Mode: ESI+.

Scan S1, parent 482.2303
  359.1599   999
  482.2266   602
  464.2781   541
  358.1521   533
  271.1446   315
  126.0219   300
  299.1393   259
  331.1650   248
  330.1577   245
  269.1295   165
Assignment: No confident match or formula. RT = 157 s

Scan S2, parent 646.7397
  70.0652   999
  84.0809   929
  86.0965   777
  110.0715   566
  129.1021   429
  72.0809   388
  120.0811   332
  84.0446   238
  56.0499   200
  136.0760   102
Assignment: By mass alone: 136.0760 C8H10NO+, 129.1021 C6H13N2O+, 120.0811 C8H10N+, 110.0715 C5H8N3+, 86.0965 C5H12N+, 84.0809 C5H10N+, 84.0446 C4H6NO+, 72.0809 C4H10N+, 70.0652 C4H8N+, 56.0499 C3H6N+. RT = 160 s

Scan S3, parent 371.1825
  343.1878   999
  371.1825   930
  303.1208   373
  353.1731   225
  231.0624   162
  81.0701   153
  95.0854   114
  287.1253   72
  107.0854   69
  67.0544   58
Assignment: Tentative composition C20H28NaO5+. This ion alone may not settle the call. Estimated probability 0.89. RT = 168 s.
Annotated peaks: 371.1825: C20H28NaO5+ precursor | 353.1731: C20H26NaO4+ (loss of H2O) | 343.1878: C19H28NaO4+ (loss of CO) | 303.1208: C15H20NaO5+ (loss of C5H8) | 287.1253: C15H20NaO4+ (loss of C5H8O) | 231.0624: C11H12NaO4+ | 107.0854: C8H11+ | 95.0854: C7H11+ | 81.0701: C6H9+ | 67.0544: C5H7+

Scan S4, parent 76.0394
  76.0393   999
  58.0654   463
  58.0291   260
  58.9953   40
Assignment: Ion C2H6NO2+, likely [M+H]+ of C2H5NO2; structure open. RT = 169 s

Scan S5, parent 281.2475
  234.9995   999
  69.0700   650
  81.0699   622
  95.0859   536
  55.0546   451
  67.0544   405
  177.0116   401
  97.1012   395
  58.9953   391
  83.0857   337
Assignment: Composition C18H33O2+; not identified further. Likely class: Fatty Acyls. Estimated probability 1.00. RT = 183 s.
Annotated peaks: 97.1012: C7H13+ | 95.0859: C7H11+ | 83.0857: C6H11+ | 81.0699: C6H9+ | 69.0700: C5H9+ | 67.0544: C5H7+ | 55.0546: C4H7+

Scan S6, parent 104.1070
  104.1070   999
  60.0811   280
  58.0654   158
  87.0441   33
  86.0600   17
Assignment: [M]+ of C5H14NO; a weak lead is Choline, C[N+](C)(C)CCO or something close to it. Likely class: Organonitrogen compounds. Estimated probability 0.67. RT = 185 s.
Annotated peaks: 104.1070: C5H14NO+ precursor | 60.0811: C3H10N+ (loss of C2H4O) | 58.0654: C3H8N+ (loss of C2H6O)
Structure candidates for C5H14NO [M]+, most likely first: Choline, C[N+](C)(C)CCO, p=0.47 | not listed, p=0.53

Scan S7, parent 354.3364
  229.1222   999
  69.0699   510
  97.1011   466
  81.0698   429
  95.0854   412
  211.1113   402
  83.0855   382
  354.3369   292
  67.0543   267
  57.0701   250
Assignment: Tentative composition C22H44NO2+. Estimated probability 0.52. RT = 196 s.
Annotated peaks: 354.3369: C22H44NO2+ precursor | 97.1011: C7H13+ | 95.0854: C7H11+ | 83.0855: C6H11+ | 81.0698: C6H9+ | 69.0699: C5H9+ | 67.0543: C5H7+ | 57.0701: C4H9+

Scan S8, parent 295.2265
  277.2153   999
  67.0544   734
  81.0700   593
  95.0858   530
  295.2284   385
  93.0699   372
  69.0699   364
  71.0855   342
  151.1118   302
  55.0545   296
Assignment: Composition C18H31O3+; not identified further. Estimated probability 1.00. RT = 203 s.
Annotated peaks: 295.2284: C18H31O3+ precursor | 151.1118: C10H15O+ | 95.0858: C7H11+ | 93.0699: C7H9+ | 81.0700: C6H9+ | 71.0855: C5H11+ | 69.0699: C5H9+ | 67.0544: C5H7+ | 55.0545: C4H7+

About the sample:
Mass spectrometer: Q Exactive
Run type: blank
Method: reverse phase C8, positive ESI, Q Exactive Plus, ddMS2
Project: Mice GIMap Large-Intestine Positive
